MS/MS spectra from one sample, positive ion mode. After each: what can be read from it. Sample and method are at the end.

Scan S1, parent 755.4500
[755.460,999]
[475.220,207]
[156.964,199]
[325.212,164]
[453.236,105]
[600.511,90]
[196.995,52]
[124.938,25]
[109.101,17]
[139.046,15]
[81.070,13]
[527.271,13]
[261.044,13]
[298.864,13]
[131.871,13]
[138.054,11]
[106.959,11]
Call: Small ions: 109.101 C8H13+, 81.070 C6H9+. Eluted at 367 s.

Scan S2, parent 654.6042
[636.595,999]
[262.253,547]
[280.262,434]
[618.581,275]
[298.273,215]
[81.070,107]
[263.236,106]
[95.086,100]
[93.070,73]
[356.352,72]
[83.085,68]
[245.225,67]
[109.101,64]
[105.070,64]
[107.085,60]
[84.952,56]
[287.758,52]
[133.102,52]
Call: A weak lead: Cer 40:1;O4, C40H79NO5, [M+H]+. Eluted at 430 s.

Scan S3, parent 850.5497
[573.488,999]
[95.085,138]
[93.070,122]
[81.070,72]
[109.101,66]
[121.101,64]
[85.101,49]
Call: Small ions: 121.101 C9H13+, 109.101 C8H13+, 95.085 C7H11+, 93.070 C7H9+, 81.070 C6H9+. Eluted at 302 s.

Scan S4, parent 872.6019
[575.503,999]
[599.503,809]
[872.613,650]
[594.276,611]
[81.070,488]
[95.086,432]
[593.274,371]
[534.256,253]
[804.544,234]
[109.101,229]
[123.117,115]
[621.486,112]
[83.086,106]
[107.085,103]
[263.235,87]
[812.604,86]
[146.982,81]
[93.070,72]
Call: Small ions: 123.117 C9H15+, 109.101 C8H13+, 95.086 C7H11+, 83.086 C6H11+, 81.070 C6H9+. Eluted at 425 s.

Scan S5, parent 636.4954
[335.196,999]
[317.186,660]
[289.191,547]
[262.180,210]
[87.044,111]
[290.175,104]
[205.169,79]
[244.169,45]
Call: Candidate ion formulas, none certain: C36H66N3O6+ (94% of fragment height). Small ions: 87.044 C4H7O2+. Eluted at 353 s.

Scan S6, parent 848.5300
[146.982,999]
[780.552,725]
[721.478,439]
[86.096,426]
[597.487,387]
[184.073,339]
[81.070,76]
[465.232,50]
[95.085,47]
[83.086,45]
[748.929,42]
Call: Small ions: 86.096 C5H12N+, 81.070 C6H9+. Eluted at 321 s.

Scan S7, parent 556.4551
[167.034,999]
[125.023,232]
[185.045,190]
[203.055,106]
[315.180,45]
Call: Tentative composition C32H62NO6+. Eluted at 399 s.

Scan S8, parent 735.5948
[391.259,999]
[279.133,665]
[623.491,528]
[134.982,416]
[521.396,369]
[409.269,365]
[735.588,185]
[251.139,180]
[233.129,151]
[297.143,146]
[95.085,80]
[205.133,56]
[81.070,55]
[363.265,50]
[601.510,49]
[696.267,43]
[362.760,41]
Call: Small ions: 95.085 C7H11+, 81.070 C6H9+. Eluted at 419 s.

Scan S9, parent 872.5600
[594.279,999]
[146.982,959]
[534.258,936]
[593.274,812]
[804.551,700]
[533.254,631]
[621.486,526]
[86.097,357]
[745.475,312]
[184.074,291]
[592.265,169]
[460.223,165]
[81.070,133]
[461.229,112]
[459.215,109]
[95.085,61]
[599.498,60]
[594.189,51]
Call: Small ions: 95.085 C7H11+, 86.097 C5H12N+, 81.070 C6H9+. Eluted at 330 s.

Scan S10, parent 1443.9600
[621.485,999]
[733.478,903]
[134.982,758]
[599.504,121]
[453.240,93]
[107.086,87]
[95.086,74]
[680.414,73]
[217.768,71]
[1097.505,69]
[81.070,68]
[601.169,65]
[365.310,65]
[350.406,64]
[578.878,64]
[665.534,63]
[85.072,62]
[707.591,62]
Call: Tentative composition C80H142NaO16P2+. This ion alone may not settle the call. Much of the strong signal is not assigned to this ion. Eluted at 361 s.

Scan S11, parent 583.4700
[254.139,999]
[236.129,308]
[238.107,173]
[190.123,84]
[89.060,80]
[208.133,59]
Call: Candidate ion formulas, none certain: C33H63N2O6+ (94% of fragment height). Small ions: 89.060 C4H9O2+. Eluted at 353 s.

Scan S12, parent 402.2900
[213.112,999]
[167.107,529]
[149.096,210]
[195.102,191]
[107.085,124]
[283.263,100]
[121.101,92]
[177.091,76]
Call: Small ions: 149.096 C10H13O+, 121.101 C9H13+, 107.085 C8H11+. Eluted at 324 s.

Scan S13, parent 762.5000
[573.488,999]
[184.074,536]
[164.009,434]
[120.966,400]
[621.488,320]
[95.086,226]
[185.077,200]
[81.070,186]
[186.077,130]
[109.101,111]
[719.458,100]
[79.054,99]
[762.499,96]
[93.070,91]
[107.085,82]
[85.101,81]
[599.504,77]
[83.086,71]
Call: Small ions: 109.101 C8H13+, 95.086 C7H11+, 93.070 C7H9+, 81.070 C6H9+, 79.054 C6H7+. Eluted at 308 s.

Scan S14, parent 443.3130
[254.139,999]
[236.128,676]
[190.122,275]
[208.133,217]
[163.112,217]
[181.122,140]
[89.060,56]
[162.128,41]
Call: Candidate ion formulas, none certain: C23H43N2O6+ (87% of fragment height). Small ions: 163.112 C11H15O+, 89.060 C4H9O2+. Eluted at 315 s.

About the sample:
Acquired on: Q-Exactive
Sample metadata: run type: blank
Dataset: Corn Time Laps II
MassIVE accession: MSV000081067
